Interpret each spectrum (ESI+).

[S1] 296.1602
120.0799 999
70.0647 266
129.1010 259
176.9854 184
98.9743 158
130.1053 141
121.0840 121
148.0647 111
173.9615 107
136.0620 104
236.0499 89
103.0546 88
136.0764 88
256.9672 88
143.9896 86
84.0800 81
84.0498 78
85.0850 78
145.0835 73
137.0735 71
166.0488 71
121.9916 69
Tentative composition C14H22N3O4+. This scan alone may not settle the call. (p = 0.72). Retention time: 1.8 min.
Peak formulas, by exact mass: m/z 70.0647 C4H8N+; m/z 84.0800 C5H10N+; m/z 103.0546 C8H7+ (loss of C6H15N3O4); m/z 120.0799 C8H10N+ (loss of C6H12N2O4); m/z 129.1010 C6H13N2O+ (loss of C8H9NO3); m/z 136.0620 C7H8N2O+•; m/z 166.0488 C8H8NO3+ (loss of C6H14N2O)

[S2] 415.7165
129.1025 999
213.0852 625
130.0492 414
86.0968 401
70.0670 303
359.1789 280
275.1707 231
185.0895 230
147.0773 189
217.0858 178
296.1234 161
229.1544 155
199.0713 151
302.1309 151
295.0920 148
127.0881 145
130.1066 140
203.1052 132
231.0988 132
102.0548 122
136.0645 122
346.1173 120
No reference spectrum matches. No confident formula. Fragments with one fitting formula: 130.0492 C5H8NO3+, 129.1025 C6H13N2O+, 102.0548 C4H8NO2+, 86.0968 C5H12N+. Often a marker: 86.0968 (leucine or isoleucine immonium); isomers are possible. Retention time: 1.8 min.

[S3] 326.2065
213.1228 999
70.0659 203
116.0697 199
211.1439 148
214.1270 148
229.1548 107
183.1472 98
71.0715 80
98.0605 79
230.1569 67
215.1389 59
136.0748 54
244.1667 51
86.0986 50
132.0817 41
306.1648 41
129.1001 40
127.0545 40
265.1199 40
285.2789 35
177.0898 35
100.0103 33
Tentatively Ile-Pro-Pro, CCC(C)C(N)C(=O)N1CCCC1C(=O)N1CCCC1C(=O)O or a related isomer (C16H27N3O4, [M+H]+). Likely class: Polypeptides. (p = 0.51). Retention time: 1.8 min.
Peak formulas, by exact mass: m/z 98.0605 C5H8NO+; m/z 116.0697 C5H10NO2+; m/z 136.0748 C8H10NO+ (loss of C8H18N2O3); m/z 211.1439 C11H19N2O2+ (loss of C5H9NO2); m/z 213.1228 C10H17N2O3+ (loss of C6H11NO); m/z 215.1389 C10H19N2O3+ (loss of C6H9NO); m/z 229.1548 C11H21N2O3+ (loss of C5H7NO)
Ranked candidates for C16H27N3O4 [M+H]+: 0.34 Ile-Pro-Pro, CCC(C)C(N)C(=O)N1CCCC1C(=O)N1CCCC1C(=O)O; 0.30 Leu-Pro-Pro, CC(C)CC(N)C(=O)N1CCCC1C(=O)N1CCCC1C(=O)O; 0.36 not listed

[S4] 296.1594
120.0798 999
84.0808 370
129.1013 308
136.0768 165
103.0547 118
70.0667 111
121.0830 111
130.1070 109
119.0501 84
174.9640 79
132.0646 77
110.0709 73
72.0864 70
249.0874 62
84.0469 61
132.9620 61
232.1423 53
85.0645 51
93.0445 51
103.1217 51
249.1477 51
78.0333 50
Ion C14H22N3O4+, likely [M+H]+ of C14H21N3O4; structure open. Likely class: Carboxylic acids and derivatives. (p = 0.77). Retention time: 1.9 min.
Peak formulas, by exact mass: m/z 78.0333 C5H4N+; m/z 84.0808 C5H10N+; m/z 85.0645 C5H9O+; m/z 93.0445 C5H5N2+; m/z 103.0547 C8H7+ (loss of C6H15N3O4); m/z 103.1217 C5H15N2+ (loss of C9H7NO4); m/z 110.0709 C5H8N3+ (loss of C9H14O4); m/z 120.0798 C8H10N+ (loss of C6H12N2O4); m/z 129.1013 C6H13N2O+ (loss of C8H9NO3); m/z 132.0646 C5H10NO3+ (loss of C9H12N2O); m/z 232.1423 C13H18N3O+ (loss of CH2O2 + H2O)

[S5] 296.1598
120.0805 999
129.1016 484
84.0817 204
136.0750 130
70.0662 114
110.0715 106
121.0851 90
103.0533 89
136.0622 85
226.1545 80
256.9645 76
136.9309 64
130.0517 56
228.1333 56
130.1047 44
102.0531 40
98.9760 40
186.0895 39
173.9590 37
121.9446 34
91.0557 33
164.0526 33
Ion C14H22N3O4+, likely [M+H]+ of C14H21N3O4; structure open. This scan alone may not settle the call. (p = 0.70). Retention time: 1.9 min.
Peak formulas, by exact mass: m/z 103.0533 C8H7+ (loss of C6H15N3O4); m/z 110.0715 C5H8N3+ (loss of C9H14O4); m/z 120.0805 C8H10N+ (loss of C6H12N2O4); m/z 129.1016 C6H13N2O+ (loss of C8H9NO3); m/z 136.0750 C8H10NO+ (loss of C6H12N2O3); m/z 226.1545 C11H20N3O2+ (loss of C3H2O2); m/z 228.1333 C10H18N3O3+ (loss of C4H4O)

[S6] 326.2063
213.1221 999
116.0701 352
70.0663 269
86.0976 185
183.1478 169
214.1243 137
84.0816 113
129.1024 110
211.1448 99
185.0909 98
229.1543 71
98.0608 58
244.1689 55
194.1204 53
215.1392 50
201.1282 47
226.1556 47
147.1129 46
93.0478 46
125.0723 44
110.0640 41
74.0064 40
Tentatively Ile-Pro-Pro, CCC(C)C(N)C(=O)N1CCCC1C(=O)N1CCCC1C(=O)O or a related isomer (C16H27N3O4, [M+H]+). Likely class: Polypeptides. (p = 0.51). Retention time: 1.9 min.
Peak formulas, by exact mass: m/z 116.0701 C5H10NO2+; m/z 129.1024 C6H13N2O+ (loss of C10H15NO3); m/z 147.1129 C6H15N2O2+ (loss of C10H13NO2); m/z 183.1478 C10H19N2O+ (loss of C6H9NO3); m/z 185.0909 C8H13N2O3+ (loss of C8H15NO); m/z 213.1221 C10H17N2O3+ (loss of C6H11NO); m/z 215.1392 C10H19N2O3+ (loss of C6H9NO); m/z 229.1543 C11H21N2O3+ (loss of C5H7NO)
Ranked candidates for C16H27N3O4 [M+H]+: 0.34 Ile-Pro-Pro, CCC(C)C(N)C(=O)N1CCCC1C(=O)N1CCCC1C(=O)O; 0.30 Leu-Pro-Pro, CC(C)CC(N)C(=O)N1CCCC1C(=O)N1CCCC1C(=O)O; 0.36 not listed

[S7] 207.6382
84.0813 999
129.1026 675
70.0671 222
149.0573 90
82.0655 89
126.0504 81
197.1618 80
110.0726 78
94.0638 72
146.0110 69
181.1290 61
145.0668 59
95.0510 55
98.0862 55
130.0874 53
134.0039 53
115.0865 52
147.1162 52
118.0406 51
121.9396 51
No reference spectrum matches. No confident formula. Retention time: 1.9 min.

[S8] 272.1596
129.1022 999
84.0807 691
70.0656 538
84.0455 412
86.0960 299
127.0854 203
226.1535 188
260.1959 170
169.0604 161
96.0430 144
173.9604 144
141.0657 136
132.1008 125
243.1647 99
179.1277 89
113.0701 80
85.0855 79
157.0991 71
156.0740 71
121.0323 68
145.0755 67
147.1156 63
Tentative composition C12H22N3O4+. (p = 0.50). Retention time: 1.9 min.
Peak formulas, by exact mass: m/z 70.0656 C4H8N+; m/z 84.0807 C5H10N+ (loss of C7H12N2O4); m/z 86.0960 C5H12N+ (loss of C7H10N2O4); m/z 113.0701 C5H9N2O+ (loss of C7H13NO3); m/z 127.0854 C6H11N2O+ (loss of C6H11NO3); m/z 129.1022 C6H13N2O+ (loss of C6H9NO3); m/z 132.1008 C6H14NO2+ (loss of C6H8N2O2); m/z 141.0657 C6H9N2O2+ (loss of C6H13NO2); m/z 145.0755 C9H9N2+ (loss of C3H13NO4); m/z 147.1156 C11H15+ (loss of CH7N3O4); m/z 169.0604 C7H9N2O3+ (loss of C5H13NO); m/z 179.1277 C8H19O4+ (loss of C4H3N3); m/z 226.1535 C11H20N3O2+ (loss of CH2O2)

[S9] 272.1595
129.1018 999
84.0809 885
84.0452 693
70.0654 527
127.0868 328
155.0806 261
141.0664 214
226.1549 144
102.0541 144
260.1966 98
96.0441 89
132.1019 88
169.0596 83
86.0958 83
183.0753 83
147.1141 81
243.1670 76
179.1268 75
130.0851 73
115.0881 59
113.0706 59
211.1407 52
Tentative composition C12H22N3O4+. (p = 0.50). Retention time: 1.9 min.
Peak formulas, by exact mass: m/z 70.0654 C4H8N+; m/z 84.0809 C5H10N+ (loss of C7H12N2O4); m/z 86.0958 C5H12N+ (loss of C7H10N2O4); m/z 96.0441 C5H6NO+ (loss of C7H16N2O3); m/z 102.0541 C4H8NO2+ (loss of C8H14N2O2); m/z 113.0706 C5H9N2O+ (loss of C7H13NO3); m/z 127.0868 C6H11N2O+ (loss of C6H11NO3); m/z 129.1018 C6H13N2O+ (loss of C6H9NO3); m/z 130.0851 C6H12NO2+ (loss of C6H10N2O2); m/z 132.1019 C6H14NO2+ (loss of C6H8N2O2); m/z 155.0806 C7H11N2O2+ (loss of C5H11NO2); m/z 169.0596 C7H9N2O3+ (loss of C5H13NO); m/z 179.1268 C8H19O4+ (loss of C4H3N3); m/z 183.0753 C8H11N2O3+ (loss of C4H11NO); m/z 226.1549 C11H20N3O2+ (loss of CH2O2)

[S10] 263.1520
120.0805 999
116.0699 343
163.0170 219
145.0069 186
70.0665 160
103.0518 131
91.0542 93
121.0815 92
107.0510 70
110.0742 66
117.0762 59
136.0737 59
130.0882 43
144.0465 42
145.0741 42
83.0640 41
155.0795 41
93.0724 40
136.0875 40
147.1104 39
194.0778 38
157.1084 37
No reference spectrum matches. No confident formula. Fragments with one fitting formula: 120.0805 C8H10N+, 116.0699 C5H10NO2+, 91.0542 C7H7+. Often a marker: 120.0805 (phenylalanine immonium); isomers are possible. Retention time: 1.9 min.

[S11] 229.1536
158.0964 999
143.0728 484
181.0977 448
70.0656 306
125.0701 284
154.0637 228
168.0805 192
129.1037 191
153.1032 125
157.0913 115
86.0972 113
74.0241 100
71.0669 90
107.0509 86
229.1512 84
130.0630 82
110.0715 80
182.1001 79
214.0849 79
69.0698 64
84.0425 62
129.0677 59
Ion C11H21N2O3+, likely [M+H]+ of C11H20N2O3; structure open. Likely class: Carboxylic acids and derivatives. This scan alone may not settle the call. (p = 0.92). Retention time: 2.0 min.
Peak formulas, by exact mass: m/z 69.0698 C5H9+ (loss of C6H12N2O3); m/z 70.0656 C4H8N+ (loss of C7H13NO3); m/z 74.0241 C2H4NO2+ (loss of C9H17NO); m/z 125.0701 C6H9N2O+ (loss of C5H12O2); m/z 143.0728 C10H9N+•; m/z 158.0964 C11H12N+ (loss of H9NO3); m/z 229.1512 C11H21N2O3+ (precursor)

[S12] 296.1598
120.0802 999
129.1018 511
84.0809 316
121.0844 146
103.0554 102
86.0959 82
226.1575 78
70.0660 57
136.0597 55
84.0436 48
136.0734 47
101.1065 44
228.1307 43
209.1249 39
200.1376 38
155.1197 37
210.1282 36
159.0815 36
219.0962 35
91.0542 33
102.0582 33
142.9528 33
Tentative composition C14H22N3O4+. This scan alone may not settle the call. (p = 0.67). Retention time: 2.0 min.
Peak formulas, by exact mass: m/z 84.0436 C4H6NO+; m/z 84.0809 C5H10N+; m/z 86.0959 C5H12N+; m/z 101.1065 C5H13N2+ (loss of C9H9NO4); m/z 120.0802 C8H10N+ (loss of C6H12N2O4); m/z 129.1018 C6H13N2O+ (loss of C8H9NO3); m/z 136.0597 C4H10NO4+ (loss of C10H12N2)

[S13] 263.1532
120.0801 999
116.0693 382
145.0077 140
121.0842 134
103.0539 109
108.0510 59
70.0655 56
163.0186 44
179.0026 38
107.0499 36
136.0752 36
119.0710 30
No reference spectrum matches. No confident formula. Fragments with one fitting formula: 120.0801 C8H10N+, 116.0693 C5H10NO2+, 103.0539 C8H7+, 70.0655 C4H8N+. Often a marker: 120.0801 (phenylalanine immonium); isomers are possible. Retention time: 2.0 min.

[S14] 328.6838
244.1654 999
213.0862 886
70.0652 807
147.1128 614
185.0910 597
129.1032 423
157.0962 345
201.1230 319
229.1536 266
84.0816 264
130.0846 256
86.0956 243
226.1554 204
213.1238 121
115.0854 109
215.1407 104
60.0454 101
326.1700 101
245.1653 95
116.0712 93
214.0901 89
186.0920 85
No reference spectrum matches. No confident formula. Fragments with one fitting formula: 116.0712 C5H10NO2+, 115.0854 C5H11N2O+, 86.0956 C5H12N+, 70.0652 C4H8N+. Often a marker: 86.0956 (leucine or isoleucine immonium), 70.0652 (proline immonium); isomers are possible. Retention time: 2.0 min.

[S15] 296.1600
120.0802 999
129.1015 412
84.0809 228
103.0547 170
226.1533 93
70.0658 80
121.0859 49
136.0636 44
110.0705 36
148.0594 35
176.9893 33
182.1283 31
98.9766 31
Tentative composition C14H22N3O4+. This scan alone may not settle the call. (p = 0.66). Retention time: 2.0 min.
Peak formulas, by exact mass: m/z 70.0658 C4H8N+; m/z 84.0809 C5H10N+; m/z 103.0547 C8H7+ (loss of C6H15N3O4); m/z 120.0802 C8H10N+ (loss of C6H12N2O4); m/z 129.1015 C6H13N2O+ (loss of C8H9NO3); m/z 226.1533 C11H20N3O2+ (loss of C3H2O2)

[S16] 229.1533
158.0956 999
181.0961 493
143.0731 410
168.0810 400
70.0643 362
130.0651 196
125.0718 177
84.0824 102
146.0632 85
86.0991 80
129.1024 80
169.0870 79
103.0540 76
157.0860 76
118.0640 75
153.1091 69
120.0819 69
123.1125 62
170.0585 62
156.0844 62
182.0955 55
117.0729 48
Ion C11H21N2O3+, likely [M+H]+ of C11H20N2O3; structure open. Likely class: Carboxylic acids and derivatives. This scan alone may not settle the call. (p = 0.91). Retention time: 2.0 min.
Peak formulas, by exact mass: m/z 70.0643 C4H8N+ (loss of C7H13NO3); m/z 103.0540 C8H7+ (loss of C3H14N2O3); m/z 118.0640 C8H8N+ (loss of C3H13NO3); m/z 129.1024 C6H13N2O+ (loss of C5H8O2); m/z 130.0651 C9H8N+ (loss of C2H13NO3); m/z 143.0731 C10H9N+•; m/z 157.0860 C8H13O3+ (loss of C3H8N2); m/z 158.0956 C11H12N+ (loss of H9NO3); m/z 181.0961 C9H13N2O2+ (loss of C2H8O)

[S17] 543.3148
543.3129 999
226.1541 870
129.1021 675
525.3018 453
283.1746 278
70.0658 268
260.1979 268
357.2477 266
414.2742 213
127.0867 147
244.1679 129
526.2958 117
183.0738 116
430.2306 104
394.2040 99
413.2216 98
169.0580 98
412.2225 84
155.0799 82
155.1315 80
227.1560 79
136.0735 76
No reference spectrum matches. No confident formula. Neutral losses: C5H7NO3 to 414.2742. Fragments with one fitting formula: 129.1021 C6H13N2O+, 127.0867 C6H11N2O+, 70.0658 C4H8N+. Often a marker: 70.0658 (proline immonium); isomers are possible. Retention time: 2.0 min.

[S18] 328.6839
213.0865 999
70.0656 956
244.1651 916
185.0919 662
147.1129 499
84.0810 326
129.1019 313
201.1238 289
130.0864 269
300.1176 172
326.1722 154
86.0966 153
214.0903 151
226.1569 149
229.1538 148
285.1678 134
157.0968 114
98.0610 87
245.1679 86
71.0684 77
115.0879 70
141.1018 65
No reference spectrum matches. No confident formula. Fragments with one fitting formula: 86.0966 C5H12N+, 84.0810 C5H10N+, 70.0656 C4H8N+. Often a marker: 86.0966 (leucine or isoleucine immonium), 84.0810 (lysine or pipecolate immonium), 70.0656 (proline immonium); isomers are possible. Retention time: 2.0 min.

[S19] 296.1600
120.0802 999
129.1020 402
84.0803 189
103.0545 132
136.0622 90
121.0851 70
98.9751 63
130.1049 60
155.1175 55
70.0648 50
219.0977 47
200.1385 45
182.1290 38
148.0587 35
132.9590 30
Tentative composition C14H22N3O4+. This scan alone may not settle the call. (p = 0.65). Retention time: 2.0 min.
Peak formulas, by exact mass: m/z 70.0648 C4H8N+; m/z 84.0803 C5H10N+; m/z 103.0545 C8H7+ (loss of C6H15N3O4); m/z 120.0802 C8H10N+ (loss of C6H12N2O4); m/z 129.1020 C6H13N2O+ (loss of C8H9NO3); m/z 155.1175 C8H15N2O+ (loss of C6H7NO3); m/z 200.1385 C9H18N3O2+ (loss of C5H4O2)

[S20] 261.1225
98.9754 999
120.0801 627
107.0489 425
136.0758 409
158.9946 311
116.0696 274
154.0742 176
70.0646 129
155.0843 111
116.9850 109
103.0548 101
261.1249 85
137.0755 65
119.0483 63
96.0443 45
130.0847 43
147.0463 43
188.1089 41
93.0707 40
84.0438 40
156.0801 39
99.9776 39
Likely cyclo(tyrosyl-prolyl), O=C1NC(Cc2ccc(O)cc2)C(=O)N2CCCC12 or a close isomer (C14H16N2O3, [M+H]+). Likely class: Carboxylic acids and derivatives. (p = 0.84). Retention time: 2.0 min.
Peak formulas, by exact mass: m/z 70.0646 C4H8N+ (loss of C10H9NO3); m/z 84.0438 C4H6NO+ (loss of C10H11NO2); m/z 96.0443 C5H6NO+ (loss of C9H11NO2); m/z 103.0548 C8H7+ (loss of C6H10N2O3); m/z 107.0489 C7H7O+ (loss of C7H10N2O2); m/z 116.0696 C5H10NO2+ (loss of C9H7NO); m/z 119.0483 C8H7O+ (loss of C6H10N2O2); m/z 120.0801 C8H10N+ (loss of C6H7NO3); m/z 136.0758 C8H10NO+ (loss of C6H7NO2); m/z 155.0843 C12H11+ (loss of C2H6N2O3); m/z 261.1249 C14H17N2O3+ (precursor)
Ranked candidates for C14H16N2O3 [M+H]+: 0.84 cyclo(tyrosyl-prolyl), O=C1NC(Cc2ccc(O)cc2)C(=O)N2CCCC12; 0.05 O=C1NC2CCCN(C2=O)C1Cc1ccc(O)cc1; 0.11 not listed

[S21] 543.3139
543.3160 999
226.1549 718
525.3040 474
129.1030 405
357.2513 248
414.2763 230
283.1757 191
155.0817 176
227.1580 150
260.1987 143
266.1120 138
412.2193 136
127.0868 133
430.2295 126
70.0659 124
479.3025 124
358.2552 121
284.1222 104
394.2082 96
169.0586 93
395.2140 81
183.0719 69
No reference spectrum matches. No confident formula. Neutral losses: H2O to 525.3040. Fragments with one fitting formula: 127.0868 C6H11N2O+. Retention time: 2.0 min.

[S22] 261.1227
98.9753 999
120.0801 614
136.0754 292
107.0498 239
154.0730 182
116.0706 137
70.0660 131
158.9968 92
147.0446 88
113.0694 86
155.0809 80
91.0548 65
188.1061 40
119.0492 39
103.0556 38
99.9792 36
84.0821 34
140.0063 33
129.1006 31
Ion formula C14H17N2O3+; adduct and structure open. This scan alone may not settle the call. Retention time: 2.1 min.

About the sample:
Organism or sample type: Pseudomonas aeruginosa
Mass spectrometer: impact
Study design: Pseudomonas aeruginosa PAO1 was grown statically for 72 h in nine artificial sputum media formulations and LB to compare secondary metabolite production. Each medium had growth wells and cell-free control wells. A follow-up compared SCFM1 with SCFM1 plus porcine gastric mucin.
Sample metadata: time: 72 h; strain: PAO1; setting: static 24-well plate, 37 C; porcine gastric mucin % w/v: 1; medium: Cordwell artificial sputum medium
Study: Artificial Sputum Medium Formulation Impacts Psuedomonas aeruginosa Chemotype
Tags: artificial sputum medium, ASM, Biofilm
MassIVE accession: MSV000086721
